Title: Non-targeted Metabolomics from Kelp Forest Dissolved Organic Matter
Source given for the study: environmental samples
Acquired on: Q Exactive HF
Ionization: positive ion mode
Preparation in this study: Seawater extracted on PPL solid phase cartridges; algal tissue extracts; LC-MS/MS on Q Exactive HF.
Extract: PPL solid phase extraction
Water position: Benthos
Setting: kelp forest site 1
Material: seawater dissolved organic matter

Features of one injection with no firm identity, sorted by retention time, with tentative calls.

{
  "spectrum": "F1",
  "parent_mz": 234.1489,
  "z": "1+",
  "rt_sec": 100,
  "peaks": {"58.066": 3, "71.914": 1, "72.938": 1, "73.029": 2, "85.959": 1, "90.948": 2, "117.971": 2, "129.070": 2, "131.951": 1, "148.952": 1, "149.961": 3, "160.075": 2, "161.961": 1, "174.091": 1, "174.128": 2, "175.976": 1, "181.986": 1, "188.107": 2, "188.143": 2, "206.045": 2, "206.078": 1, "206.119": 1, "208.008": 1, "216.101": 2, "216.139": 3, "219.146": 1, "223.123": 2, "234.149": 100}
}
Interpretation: Composition C14H20NO2+; not identified further.

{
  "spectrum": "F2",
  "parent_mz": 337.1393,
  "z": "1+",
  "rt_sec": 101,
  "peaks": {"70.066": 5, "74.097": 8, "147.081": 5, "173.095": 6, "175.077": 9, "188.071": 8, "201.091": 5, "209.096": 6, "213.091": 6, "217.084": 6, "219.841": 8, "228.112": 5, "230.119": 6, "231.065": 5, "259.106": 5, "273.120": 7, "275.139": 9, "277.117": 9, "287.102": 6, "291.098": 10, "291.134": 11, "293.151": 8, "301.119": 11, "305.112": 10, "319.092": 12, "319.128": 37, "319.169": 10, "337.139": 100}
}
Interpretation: C16H21N2O6+; most likely C16H20N2O6 as [M+H]+. No structure assigned.

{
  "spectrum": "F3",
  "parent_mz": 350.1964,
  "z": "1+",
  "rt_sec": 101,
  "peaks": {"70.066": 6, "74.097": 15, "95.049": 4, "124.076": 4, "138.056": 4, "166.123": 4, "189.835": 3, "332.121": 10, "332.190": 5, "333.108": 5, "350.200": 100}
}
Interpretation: Small ions: 166.123 C10H16NO+, 138.056 C7H8NO2+, 124.076 C7H10NO+, 95.049 C6H7O+, 74.097 C4H12N+, 70.066 C4H8N+.

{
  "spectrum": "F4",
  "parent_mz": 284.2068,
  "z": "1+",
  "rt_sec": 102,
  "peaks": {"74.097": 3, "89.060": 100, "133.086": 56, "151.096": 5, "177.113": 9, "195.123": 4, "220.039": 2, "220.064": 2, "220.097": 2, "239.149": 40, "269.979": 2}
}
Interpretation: [M+NH4]+ of C12H26O6; best candidate, uncertain: 3,6,9,12,15-Pentaoxaheptadecan-1-ol, CCOCCOCCOCCOCCOCCO. Class: Organooxygen compounds. Estimated probability 0.53.
Candidates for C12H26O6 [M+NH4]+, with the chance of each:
  3,6,9,12,15-Pentaoxaheptadecan-1-ol, CCOCCOCCOCCOCCOCCO 53%
  something else 47%
Fragment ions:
  89.060: C4H9O2+
  133.086: C6H13O3+
  151.096: C6H15O4+
  239.149: C10H23O6+ loss of C2H7N

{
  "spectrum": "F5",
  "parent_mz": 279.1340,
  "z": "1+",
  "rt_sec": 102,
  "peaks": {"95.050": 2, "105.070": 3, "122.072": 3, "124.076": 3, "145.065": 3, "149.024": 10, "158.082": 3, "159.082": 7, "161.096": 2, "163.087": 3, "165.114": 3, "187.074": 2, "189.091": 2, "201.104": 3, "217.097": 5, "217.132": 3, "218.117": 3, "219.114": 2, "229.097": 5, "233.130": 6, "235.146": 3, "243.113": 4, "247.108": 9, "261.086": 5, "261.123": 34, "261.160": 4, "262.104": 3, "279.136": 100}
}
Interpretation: Composition C14H19N2O4+; not identified further. Estimated probability 0.95.
Fragment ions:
  95.050: C6H7O+
  105.070: C8H9+
  124.076: C7H10NO+
  145.065: C10H9O+
  149.024: C8H5O3+
  158.082: C7H12NO3+
  159.082: C11H11O+
  161.096: C11H13O+
  163.087: C9H11N2O+
  189.091: C12H13O2+ loss of C2H6N2O2
  217.097: C12H13N2O2+ loss of C2H6O2
  218.117: C13H16NO2+ loss of CH3NO2
  219.114: C12H15N2O2+ loss of C2H4O2
  229.097: C13H13N2O2+ loss of CH6O2
  233.130: C13H17N2O2+ loss of CH2O2
  235.146: C13H19N2O2+ loss of CO2
  243.113: C14H15N2O2+ loss of 2 H2O
  247.108: C13H15N2O3+ loss of CH4O
  279.136: C14H19N2O4+ (precursor)

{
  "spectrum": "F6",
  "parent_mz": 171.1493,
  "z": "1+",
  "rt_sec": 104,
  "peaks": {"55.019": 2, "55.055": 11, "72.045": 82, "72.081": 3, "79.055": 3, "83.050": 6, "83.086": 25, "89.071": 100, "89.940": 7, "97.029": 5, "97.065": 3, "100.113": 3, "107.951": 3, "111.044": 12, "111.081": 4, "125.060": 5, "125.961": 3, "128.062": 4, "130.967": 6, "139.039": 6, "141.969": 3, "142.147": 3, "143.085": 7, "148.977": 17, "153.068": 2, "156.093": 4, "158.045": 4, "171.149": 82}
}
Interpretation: [M+H]+ of C9H18N2O; best candidate, uncertain: 3-Cyclohexyl-1,1-dimethylurea, CN(C)C(=O)NC1CCCCC1. Estimated probability 0.52.
Candidates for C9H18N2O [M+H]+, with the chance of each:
  3-Cyclohexyl-1,1-dimethylurea, CN(C)C(=O)NC1CCCCC1 52%
  something else 48%
Fragment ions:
  55.055: C4H7+
  72.045: C3H6NO+ loss of C6H13N
  83.050: C5H7O+ loss of C4H12N2
  83.086: C6H11+ loss of C3H8N2O
  89.071: C3H9N2O+ loss of C6H10
  111.081: C7H11O+ loss of C2H8N2
  171.149: C9H19N2O+ (precursor)

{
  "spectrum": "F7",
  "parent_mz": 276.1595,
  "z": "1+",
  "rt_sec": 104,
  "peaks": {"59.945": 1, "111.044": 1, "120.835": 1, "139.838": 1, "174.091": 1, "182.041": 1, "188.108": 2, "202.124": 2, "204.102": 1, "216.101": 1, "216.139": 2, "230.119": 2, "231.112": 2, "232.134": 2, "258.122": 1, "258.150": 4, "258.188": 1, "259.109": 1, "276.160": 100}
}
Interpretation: C16H22NO3+; most likely C16H21NO3 as [M+H]+. No structure assigned.

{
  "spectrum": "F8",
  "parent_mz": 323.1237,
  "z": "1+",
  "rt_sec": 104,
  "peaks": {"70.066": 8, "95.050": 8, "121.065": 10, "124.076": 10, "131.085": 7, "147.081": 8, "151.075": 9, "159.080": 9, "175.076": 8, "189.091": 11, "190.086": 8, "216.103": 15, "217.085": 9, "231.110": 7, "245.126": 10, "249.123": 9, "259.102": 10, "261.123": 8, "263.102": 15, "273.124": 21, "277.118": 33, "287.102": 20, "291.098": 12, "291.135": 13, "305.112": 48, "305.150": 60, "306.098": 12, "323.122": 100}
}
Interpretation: Neutral losses: NH3 to 306.098, CH4O to 291.098, CH2O2 to 277.118, C2H4O2 to 263.102. Small ions: 124.076 C7H10NO+, 121.065 C8H9O+, 95.050 C6H7O+.

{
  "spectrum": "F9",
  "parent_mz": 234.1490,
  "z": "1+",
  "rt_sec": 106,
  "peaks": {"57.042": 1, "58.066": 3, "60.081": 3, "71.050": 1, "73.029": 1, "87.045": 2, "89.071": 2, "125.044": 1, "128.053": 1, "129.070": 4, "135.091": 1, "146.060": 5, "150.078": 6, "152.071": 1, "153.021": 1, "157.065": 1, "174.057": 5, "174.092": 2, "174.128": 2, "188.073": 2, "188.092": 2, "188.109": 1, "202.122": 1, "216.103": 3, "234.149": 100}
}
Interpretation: Composition C14H20NO2+; not identified further.

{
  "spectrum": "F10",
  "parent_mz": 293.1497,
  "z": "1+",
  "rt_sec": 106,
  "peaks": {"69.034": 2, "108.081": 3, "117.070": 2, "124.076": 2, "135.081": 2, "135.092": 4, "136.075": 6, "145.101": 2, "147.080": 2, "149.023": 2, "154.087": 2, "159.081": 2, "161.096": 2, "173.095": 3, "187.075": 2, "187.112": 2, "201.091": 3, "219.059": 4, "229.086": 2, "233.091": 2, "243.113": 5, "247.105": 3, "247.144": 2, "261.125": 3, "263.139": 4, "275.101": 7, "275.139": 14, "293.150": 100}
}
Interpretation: C15H21N2O4+; most likely C15H20N2O4 as [M+H]+. No structure assigned. Estimated probability 0.83.
Fragment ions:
  69.034: C4H5O+
  108.081: C7H10N+
  117.070: C9H9+
  124.076: C7H10NO+
  135.081: C9H11O+
  135.092: C8H11N2+
  136.075: C8H10NO+
  145.101: C11H13+
  149.023: C8H5O3+
  154.087: C8H12NO2+
  159.081: C11H11O+
  161.096: C11H13O+
  187.075: C12H11O2+
  187.112: C13H15O+
  229.086: C14H13O3+ loss of CH8N2O
  243.113: C14H15N2O2+ loss of CH6O2
  247.144: C14H19N2O2+ loss of CH2O2
  263.139: C14H19N2O3+ loss of CH2O
  275.139: C15H19N2O3+ loss of H2O
  293.150: C15H21N2O4+ (precursor)

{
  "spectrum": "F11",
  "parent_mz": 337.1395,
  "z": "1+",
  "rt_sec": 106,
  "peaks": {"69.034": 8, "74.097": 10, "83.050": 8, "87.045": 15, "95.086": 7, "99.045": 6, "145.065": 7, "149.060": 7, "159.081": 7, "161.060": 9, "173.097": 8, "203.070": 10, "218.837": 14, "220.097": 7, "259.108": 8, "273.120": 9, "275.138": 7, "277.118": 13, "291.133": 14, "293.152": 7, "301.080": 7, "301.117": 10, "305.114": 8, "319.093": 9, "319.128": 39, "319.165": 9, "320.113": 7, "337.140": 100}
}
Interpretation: Best ion formula, uncertain: C16H21N2O6+.

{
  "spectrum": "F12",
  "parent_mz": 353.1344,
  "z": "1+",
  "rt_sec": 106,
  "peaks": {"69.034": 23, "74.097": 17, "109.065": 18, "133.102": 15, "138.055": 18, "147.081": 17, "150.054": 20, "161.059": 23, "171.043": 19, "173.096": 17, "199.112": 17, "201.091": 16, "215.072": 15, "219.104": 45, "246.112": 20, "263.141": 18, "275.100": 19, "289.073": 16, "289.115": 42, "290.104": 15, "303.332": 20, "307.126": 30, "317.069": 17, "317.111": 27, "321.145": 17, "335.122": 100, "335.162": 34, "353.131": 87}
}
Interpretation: Best ion formula, uncertain: C16H21N2O7+. A better scan would help confirm this.

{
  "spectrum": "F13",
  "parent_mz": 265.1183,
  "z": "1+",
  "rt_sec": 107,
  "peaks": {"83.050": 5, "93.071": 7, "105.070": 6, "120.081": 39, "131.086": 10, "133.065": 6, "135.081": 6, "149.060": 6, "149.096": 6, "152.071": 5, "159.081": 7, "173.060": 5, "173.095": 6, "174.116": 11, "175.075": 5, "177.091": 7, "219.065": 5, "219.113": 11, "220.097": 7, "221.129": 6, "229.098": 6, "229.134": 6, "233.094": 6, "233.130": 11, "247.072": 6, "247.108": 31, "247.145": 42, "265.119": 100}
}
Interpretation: Composition C13H17N2O4+; not identified further. A better scan would help confirm this. Estimated probability 0.97.
Fragment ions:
  83.050: C5H7O+
  93.071: C7H9+
  105.070: C8H9+
  120.081: C8H10N+
  131.086: C10H11+
  133.065: C9H9O+
  135.081: C9H11O+
  149.060: C9H9O2+
  149.096: C10H13O+
  152.071: C8H10NO2+
  159.081: C11H11O+
  173.060: C11H9O2+ loss of C2H8N2O2
  174.116: C11H14N2+•
  175.075: C11H11O2+ loss of C2H6N2O2
  177.091: C11H13O2+ loss of C2H4N2O2
  219.065: C12H11O4+ loss of CH6N2
  219.113: C12H15N2O2+ loss of CH2O2
  220.097: C12H14NO3+ loss of CH3NO
  221.129: C12H17N2O2+ loss of CO2
  229.098: C13H13N2O2+ loss of 2 H2O
  233.094: C12H13N2O3+ loss of CH4O
  247.108: C13H15N2O3+ loss of H2O
  265.119: C13H17N2O4+ (precursor)

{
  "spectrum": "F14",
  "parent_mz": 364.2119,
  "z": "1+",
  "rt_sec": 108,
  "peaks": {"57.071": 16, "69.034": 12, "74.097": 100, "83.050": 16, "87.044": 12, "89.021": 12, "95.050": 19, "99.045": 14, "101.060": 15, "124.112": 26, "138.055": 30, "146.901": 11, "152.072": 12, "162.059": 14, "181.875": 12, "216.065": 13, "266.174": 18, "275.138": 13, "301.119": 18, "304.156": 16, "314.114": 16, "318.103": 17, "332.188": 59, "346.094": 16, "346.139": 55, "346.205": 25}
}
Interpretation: Small ions: 138.055 C7H8NO2+, 124.112 C8H14N+, 101.060 C5H9O2+, 99.045 C5H7O2+, 95.050 C6H7O+, 87.044 C4H7O2+, 83.050 C5H7O+, 74.097 C4H12N+, 57.071 C4H9+.

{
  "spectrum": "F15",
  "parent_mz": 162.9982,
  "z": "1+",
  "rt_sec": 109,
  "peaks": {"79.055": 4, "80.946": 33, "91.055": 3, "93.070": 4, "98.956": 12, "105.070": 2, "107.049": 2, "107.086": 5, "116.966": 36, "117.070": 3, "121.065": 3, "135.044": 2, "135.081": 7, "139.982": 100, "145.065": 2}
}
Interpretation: Likely inorganic or metal-containing ion. A better scan would help confirm this. Estimated probability 0.78.

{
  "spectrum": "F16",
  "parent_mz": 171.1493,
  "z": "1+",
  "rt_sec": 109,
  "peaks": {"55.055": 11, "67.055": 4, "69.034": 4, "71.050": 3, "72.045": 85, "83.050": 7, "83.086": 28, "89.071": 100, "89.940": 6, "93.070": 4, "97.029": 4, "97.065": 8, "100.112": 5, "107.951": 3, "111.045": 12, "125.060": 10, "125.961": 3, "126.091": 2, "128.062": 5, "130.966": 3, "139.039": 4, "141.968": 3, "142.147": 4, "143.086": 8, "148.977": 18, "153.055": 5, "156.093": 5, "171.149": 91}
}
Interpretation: [M+H]+ of C9H18N2O; best candidate, uncertain: 3-Cyclohexyl-1,1-dimethylurea, CN(C)C(=O)NC1CCCCC1. Estimated probability 0.51.
Candidates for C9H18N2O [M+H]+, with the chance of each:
  3-Cyclohexyl-1,1-dimethylurea, CN(C)C(=O)NC1CCCCC1 51%
  something else 49%
Fragment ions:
  55.055: C4H7+
  69.034: C4H5O+
  72.045: C3H6NO+ loss of C6H13N
  83.050: C5H7O+ loss of C4H12N2
  83.086: C6H11+ loss of C3H8N2O
  89.071: C3H9N2O+ loss of C6H10
  97.065: C6H9O+ loss of C3H10N2
  100.112: C6H14N+ loss of C3H5NO
  171.149: C9H19N2O+ (precursor)

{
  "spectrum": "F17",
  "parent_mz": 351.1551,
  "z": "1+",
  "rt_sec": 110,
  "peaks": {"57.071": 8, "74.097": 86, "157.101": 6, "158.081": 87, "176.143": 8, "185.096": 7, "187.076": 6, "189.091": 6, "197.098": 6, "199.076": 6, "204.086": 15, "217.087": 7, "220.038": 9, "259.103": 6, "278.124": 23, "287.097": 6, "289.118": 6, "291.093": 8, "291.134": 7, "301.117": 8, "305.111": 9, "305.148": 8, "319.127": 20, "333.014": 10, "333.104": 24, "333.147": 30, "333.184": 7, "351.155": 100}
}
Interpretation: Best ion formula, uncertain: C17H23N2O6+. Estimated probability 0.77.
Fragment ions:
  57.071: C4H9+
  74.097: C4H12N+
  158.081: C7H12NO3+
  176.143: C12H18N+
  185.096: C13H13O+
  187.076: C12H11O2+
  189.091: C12H13O2+
  197.098: C14H13O+
  199.076: C13H11O2+
  204.086: C8H14NO5+
  217.087: C13H13O3+
  220.038: C11H8O5+•
  351.155: C17H23N2O6+ (precursor)

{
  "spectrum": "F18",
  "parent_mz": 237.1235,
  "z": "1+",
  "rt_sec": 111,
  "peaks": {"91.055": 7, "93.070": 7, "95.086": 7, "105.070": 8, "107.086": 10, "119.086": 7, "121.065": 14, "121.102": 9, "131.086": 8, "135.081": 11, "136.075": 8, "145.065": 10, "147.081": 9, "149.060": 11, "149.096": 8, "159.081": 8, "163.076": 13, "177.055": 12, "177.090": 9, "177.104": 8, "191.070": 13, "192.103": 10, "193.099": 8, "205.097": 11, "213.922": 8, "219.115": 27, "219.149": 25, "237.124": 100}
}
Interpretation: Composition C12H17N2O3+; not identified further. Estimated probability 0.99.
Candidates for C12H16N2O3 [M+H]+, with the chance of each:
  Cyclobarbital, CCC1(C2=CCCCC2)C(=O)NC(=O)NC1=O 9%
  Hexobarbital, CN1C(=O)NC(=O)C(C)(C2=CCCCC2)C1=O 6%
  something else 85%
Fragment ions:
  91.055: C7H7+
  93.070: C7H9+
  95.086: C7H11+
  105.070: C8H9+
  107.086: C8H11+
  119.086: C9H11+
  121.065: C8H9O+
  121.102: C9H13+
  131.086: C10H11+
  135.081: C9H11O+
  136.075: C8H10NO+
  145.065: C10H9O+ loss of C2H8N2O2
  147.081: C10H11O+ loss of C2H6N2O2
  149.060: C9H9O2+ loss of C3H8N2O
  149.096: C10H13O+ loss of C2H4N2O2
  159.081: C11H11O+ loss of CH6N2O2
  163.076: C10H11O2+ loss of C2H6N2O
  177.055: C10H9O3+ loss of C2H8N2
  191.070: C11H11O3+ loss of CH6N2
  192.103: C11H14NO2+ loss of CH3NO
  205.097: C11H13N2O2+ loss of CH4O
  237.124: C12H17N2O3+ (precursor)

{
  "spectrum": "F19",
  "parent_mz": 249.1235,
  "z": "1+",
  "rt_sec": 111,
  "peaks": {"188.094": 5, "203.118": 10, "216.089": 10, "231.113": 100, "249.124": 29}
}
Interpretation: C13H17N2O3+; most likely C13H16N2O3 as [M+H]+. No structure assigned. Estimated probability 0.74.
Candidates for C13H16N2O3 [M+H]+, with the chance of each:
  CC1=C(N2CC2)C(=O)C(CCO)=C(N2CC2)C1=O 7%
  Cc1c(CO)c2c(n1C)C(=O)C=C(N(C)C)C2=O 7%
  something else 86%
Fragment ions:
  203.118: C12H15N2O+ loss of CH2O2
  216.089: C12H12N2O2+•
  231.113: C13H15N2O2+ loss of H2O
  249.124: C13H17N2O3+ (precursor)
